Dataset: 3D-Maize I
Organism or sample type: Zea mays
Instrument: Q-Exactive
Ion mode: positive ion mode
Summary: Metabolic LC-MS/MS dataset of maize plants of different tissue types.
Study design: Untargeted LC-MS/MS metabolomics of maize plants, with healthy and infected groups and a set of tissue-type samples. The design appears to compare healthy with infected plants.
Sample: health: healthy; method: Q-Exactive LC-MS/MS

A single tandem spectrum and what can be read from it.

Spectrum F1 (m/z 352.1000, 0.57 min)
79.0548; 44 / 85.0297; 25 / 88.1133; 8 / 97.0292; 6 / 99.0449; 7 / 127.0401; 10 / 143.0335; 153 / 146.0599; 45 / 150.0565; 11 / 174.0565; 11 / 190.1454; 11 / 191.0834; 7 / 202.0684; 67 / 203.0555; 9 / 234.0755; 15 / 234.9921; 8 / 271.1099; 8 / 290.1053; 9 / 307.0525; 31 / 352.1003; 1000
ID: Likely formula C14H19NO8 ([M+Na]+, ion C14H19NNaO8+). Another ion of the same compound would help confirm this. Estimated probability 0.72.
